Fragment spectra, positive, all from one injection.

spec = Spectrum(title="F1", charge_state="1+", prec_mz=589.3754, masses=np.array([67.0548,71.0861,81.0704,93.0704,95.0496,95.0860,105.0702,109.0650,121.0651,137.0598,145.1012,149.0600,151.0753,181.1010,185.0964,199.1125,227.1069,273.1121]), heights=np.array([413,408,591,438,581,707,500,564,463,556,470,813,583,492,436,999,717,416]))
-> Small ions: 121.0651 C8H9O+, 109.0650 C7H9O+, 105.0702 C8H9+, 95.0860 C7H11+, 95.0496 C6H7O+, 93.0704 C7H9+, 81.0704 C6H9+, 71.0861 C5H11+, 67.0548 C5H7+. It comes off at 8.0 min.

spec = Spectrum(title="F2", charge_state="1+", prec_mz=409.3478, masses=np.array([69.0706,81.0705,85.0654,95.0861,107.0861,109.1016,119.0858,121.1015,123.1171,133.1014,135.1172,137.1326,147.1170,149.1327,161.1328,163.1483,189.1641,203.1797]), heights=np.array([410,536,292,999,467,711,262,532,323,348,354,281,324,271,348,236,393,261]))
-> Small ions: 163.1483 C12H19+, 161.1328 C12H17+, 149.1327 C11H17+, 147.1170 C11H15+, 137.1326 C10H17+, 135.1172 C10H15+, 123.1171 C9H15+, 119.0858 C9H11+, 109.1016 C8H13+, 107.0861 C8H11+, 95.0861 C7H11+, 85.0654 C5H9O+, 81.0705 C6H9+. It comes off at 8.0 min.

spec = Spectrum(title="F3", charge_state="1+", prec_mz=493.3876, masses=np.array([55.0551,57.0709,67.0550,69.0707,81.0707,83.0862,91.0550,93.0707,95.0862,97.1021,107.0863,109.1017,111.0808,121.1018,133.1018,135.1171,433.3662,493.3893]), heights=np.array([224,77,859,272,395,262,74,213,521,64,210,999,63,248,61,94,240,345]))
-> Small ions: 135.1171 C10H15+, 111.0808 C7H11O+, 109.1017 C8H13+. It comes off at 8.0 min.

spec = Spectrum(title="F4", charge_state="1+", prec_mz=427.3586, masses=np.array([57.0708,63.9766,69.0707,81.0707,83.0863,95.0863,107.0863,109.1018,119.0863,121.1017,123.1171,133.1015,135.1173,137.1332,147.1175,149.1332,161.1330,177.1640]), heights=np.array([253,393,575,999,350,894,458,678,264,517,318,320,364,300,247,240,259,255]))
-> Small ions: 161.1330 C12H17+, 135.1173 C10H15+, 123.1171 C9H15+, 109.1018 C8H13+. It comes off at 8.0 min.

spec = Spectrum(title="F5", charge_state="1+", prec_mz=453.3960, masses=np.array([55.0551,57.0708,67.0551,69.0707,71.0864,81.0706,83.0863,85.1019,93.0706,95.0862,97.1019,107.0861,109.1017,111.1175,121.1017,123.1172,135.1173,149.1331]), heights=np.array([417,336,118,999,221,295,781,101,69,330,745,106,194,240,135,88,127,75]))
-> Small ions: 149.1331 C11H17+, 135.1173 C10H15+, 123.1172 C9H15+, 111.1175 C8H15+, 109.1017 C8H13+, 107.0861 C8H11+. It comes off at 8.0 min.

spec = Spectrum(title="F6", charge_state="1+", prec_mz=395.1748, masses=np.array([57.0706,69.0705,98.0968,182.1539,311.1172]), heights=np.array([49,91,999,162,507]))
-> Small ions: 98.0968 C6H12N+, 69.0705 C5H9+. It comes off at 8.0 min.

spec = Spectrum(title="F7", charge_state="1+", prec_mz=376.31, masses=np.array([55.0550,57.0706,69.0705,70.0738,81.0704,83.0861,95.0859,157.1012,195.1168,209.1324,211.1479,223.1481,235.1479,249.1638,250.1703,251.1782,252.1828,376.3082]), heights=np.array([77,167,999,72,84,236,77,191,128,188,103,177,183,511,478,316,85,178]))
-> Small ions: 157.1012 C12H13+, 95.0859 C7H11+, 83.0861 C6H11+, 81.0704 C6H9+, 69.0705 C5H9+. It comes off at 8.0 min.

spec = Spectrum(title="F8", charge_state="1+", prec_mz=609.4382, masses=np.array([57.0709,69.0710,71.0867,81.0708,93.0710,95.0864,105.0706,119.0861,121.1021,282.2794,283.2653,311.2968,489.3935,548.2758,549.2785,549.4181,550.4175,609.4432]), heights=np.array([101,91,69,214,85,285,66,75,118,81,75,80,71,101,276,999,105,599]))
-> Small ions: 119.0861 C9H11+. It comes off at 8.1 min.

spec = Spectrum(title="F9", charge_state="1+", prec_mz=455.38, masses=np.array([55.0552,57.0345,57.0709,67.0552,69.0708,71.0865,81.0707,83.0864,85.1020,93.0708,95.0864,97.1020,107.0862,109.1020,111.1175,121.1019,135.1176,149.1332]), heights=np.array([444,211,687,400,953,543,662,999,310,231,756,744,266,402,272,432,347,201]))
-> Small ions: 111.1175 C8H15+, 107.0862 C8H11+. It comes off at 8.1 min.

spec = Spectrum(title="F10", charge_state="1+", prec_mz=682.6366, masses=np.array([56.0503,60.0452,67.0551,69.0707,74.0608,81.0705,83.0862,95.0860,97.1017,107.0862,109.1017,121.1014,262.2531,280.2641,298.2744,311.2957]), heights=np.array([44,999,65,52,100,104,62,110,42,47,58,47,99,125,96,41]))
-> Small ions: 109.1017 C8H13+, 95.0860 C7H11+, 83.0862 C6H11+, 81.0705 C6H9+. It comes off at 8.1 min.

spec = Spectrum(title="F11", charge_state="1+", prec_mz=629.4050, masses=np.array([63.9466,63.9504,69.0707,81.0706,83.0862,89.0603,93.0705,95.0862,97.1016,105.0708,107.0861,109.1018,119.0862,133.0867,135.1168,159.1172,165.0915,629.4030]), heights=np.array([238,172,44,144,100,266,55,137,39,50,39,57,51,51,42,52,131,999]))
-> Small ions: 165.0915 C10H13O2+, 135.1168 C10H15+, 109.1018 C8H13+, 107.0861 C8H11+, 97.1016 C7H13+, 93.0705 C7H9+, 89.0603 C4H9O2+, 83.0862 C6H11+. Commonly read as 89.0603 (polyethylene glycol unit), though other structures fit. It comes off at 8.1 min.

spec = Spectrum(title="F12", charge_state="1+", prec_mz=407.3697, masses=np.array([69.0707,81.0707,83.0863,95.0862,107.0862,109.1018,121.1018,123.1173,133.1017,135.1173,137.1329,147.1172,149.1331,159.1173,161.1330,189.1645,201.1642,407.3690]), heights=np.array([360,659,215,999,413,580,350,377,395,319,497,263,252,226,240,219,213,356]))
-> Small ions: 161.1330 C12H17+, 149.1331 C11H17+, 147.1172 C11H15+, 137.1329 C10H17+, 135.1173 C10H15+, 123.1173 C9H15+, 109.1018 C8H13+, 107.0862 C8H11+. It comes off at 8.1 min.

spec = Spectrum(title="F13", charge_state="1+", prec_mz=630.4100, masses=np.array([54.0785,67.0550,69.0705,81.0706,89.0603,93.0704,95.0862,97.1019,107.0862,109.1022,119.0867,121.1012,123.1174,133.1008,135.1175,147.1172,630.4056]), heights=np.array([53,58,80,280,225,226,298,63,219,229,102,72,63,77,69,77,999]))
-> Best ion formula, uncertain: C37H57O8+. The selected precursor is its M+1 isotope peak. Confidence 0.59. It comes off at 8.1 min.

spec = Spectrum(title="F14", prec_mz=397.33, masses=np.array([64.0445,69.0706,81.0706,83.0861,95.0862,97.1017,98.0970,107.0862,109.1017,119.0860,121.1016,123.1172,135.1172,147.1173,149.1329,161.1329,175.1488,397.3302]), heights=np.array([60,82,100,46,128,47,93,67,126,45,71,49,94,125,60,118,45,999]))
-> Small ions: 161.1329 C12H17+, 149.1329 C11H17+, 147.1173 C11H15+, 135.1172 C10H15+, 123.1172 C9H15+, 119.0860 C9H11+, 109.1017 C8H13+, 107.0862 C8H11+, 98.0970 C6H12N+, 97.1017 C7H13+, 83.0861 C6H11+. It comes off at 8.1 min.

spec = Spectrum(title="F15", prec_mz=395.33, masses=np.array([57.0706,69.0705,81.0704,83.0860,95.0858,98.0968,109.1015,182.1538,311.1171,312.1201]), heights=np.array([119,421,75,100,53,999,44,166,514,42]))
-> Small ions: 98.0968 C6H12N+, 95.0858 C7H11+, 83.0860 C6H11+, 81.0704 C6H9+, 69.0705 C5H9+. It comes off at 8.2 min.

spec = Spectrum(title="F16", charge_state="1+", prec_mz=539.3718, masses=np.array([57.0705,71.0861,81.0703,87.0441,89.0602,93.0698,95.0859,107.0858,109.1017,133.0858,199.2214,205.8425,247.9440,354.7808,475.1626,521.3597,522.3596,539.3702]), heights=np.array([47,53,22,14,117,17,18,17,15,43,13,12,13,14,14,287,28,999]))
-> Small ions: 109.1017 C8H13+, 107.0858 C8H11+, 95.0859 C7H11+, 93.0698 C7H9+, 89.0602 C4H9O2+, 81.0703 C6H9+, 71.0861 C5H11+, 57.0705 C4H9+. Commonly read as 89.0602 (polyethylene glycol unit), though other structures fit. It comes off at 8.2 min.

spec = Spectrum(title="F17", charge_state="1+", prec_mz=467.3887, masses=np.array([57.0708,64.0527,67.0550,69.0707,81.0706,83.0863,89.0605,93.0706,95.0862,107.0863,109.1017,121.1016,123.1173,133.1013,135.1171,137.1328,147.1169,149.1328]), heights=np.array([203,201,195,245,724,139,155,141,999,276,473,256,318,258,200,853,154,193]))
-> Small ions: 149.1328 C11H17+, 147.1169 C11H15+, 137.1328 C10H17+, 135.1171 C10H15+, 123.1173 C9H15+, 109.1017 C8H13+. It comes off at 8.2 min.

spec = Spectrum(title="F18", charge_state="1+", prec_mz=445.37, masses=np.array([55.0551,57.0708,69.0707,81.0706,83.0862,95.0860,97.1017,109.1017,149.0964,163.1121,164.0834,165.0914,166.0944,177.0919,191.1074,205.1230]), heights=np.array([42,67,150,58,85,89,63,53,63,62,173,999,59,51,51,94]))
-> Small ions: 165.0914 C10H13O2+, 163.1121 C11H15O+, 149.0964 C10H13O+, 109.1017 C8H13+, 97.1017 C7H13+, 95.0860 C7H11+, 83.0862 C6H11+. It comes off at 8.2 min.

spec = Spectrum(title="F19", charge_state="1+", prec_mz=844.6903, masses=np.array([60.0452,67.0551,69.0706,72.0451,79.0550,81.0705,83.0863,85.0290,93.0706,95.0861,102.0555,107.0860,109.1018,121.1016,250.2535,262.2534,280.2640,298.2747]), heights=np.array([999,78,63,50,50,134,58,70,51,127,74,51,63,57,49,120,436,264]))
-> Small ions: 109.1018 C8H13+, 107.0860 C8H11+, 102.0555 C4H8NO2+, 95.0861 C7H11+, 85.0290 C4H5O2+. It comes off at 8.2 min.

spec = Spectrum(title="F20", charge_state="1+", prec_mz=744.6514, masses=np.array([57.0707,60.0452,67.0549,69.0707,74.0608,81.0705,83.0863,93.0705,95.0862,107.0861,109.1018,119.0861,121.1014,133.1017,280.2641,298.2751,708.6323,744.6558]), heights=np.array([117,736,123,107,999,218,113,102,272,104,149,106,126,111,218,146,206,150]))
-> Small ions: 119.0861 C9H11+, 109.1018 C8H13+, 107.0861 C8H11+, 81.0705 C6H9+. It comes off at 8.2 min.

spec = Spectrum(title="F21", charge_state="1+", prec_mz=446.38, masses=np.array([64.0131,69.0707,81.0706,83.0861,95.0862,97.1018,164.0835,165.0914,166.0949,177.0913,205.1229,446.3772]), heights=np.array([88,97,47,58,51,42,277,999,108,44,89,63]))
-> Small ions: 165.0914 C10H13O2+, 95.0862 C7H11+, 83.0861 C6H11+. It comes off at 8.2 min.

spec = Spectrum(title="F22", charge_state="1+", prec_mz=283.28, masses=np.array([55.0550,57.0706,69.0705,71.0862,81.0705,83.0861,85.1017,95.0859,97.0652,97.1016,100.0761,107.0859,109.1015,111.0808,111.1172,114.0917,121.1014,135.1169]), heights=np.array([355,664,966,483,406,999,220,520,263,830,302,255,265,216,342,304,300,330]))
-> Small ions: 83.0861 C6H11+, 81.0705 C6H9+, 71.0862 C5H11+. It comes off at 8.2 min.

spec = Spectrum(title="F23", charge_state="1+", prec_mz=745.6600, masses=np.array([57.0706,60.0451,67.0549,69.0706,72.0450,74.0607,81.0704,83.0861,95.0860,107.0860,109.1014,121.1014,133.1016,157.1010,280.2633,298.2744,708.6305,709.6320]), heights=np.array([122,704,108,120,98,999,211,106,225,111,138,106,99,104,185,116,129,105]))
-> Small ions: 157.1010 C12H13+, 109.1014 C8H13+, 107.0860 C8H11+, 95.0860 C7H11+, 83.0861 C6H11+, 81.0704 C6H9+, 74.0607 C3H8NO+, 72.0450 C3H6NO+. It comes off at 8.2 min.

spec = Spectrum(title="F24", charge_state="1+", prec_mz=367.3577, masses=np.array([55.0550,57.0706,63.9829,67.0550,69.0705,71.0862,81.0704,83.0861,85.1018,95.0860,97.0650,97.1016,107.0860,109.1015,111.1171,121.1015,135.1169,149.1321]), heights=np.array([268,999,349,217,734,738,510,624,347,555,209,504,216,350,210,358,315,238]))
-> Small ions: 149.1321 C11H17+, 135.1169 C10H15+, 111.1171 C8H15+, 109.1015 C8H13+, 107.0860 C8H11+, 97.1016 C7H13+, 97.0650 C6H9O+, 95.0860 C7H11+, 85.1018 C6H13+, 83.0861 C6H11+, 81.0704 C6H9+, 71.0862 C5H11+, 69.0705 C5H9+. It comes off at 8.2 min.

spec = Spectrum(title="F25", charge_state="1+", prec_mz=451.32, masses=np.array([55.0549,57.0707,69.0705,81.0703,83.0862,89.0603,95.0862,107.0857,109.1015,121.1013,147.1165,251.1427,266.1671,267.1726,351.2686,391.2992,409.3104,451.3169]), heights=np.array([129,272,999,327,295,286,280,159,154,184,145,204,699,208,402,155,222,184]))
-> Small ions: 147.1165 C11H15+, 109.1015 C8H13+, 107.0857 C8H11+, 95.0862 C7H11+, 89.0603 C4H9O2+, 83.0862 C6H11+, 81.0703 C6H9+, 69.0705 C5H9+. Commonly read as 89.0603 (polyethylene glycol unit), though other structures fit. It comes off at 8.2 min.

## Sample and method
Organism or sample type: Euphorbiaceae
Acquired on: Q-Exactive Plus
Preparation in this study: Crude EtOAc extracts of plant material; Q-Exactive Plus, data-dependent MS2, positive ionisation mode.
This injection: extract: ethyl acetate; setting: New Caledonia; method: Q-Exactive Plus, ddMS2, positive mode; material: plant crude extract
Title: New Caledonian Euphorbiaceae part1
Accession: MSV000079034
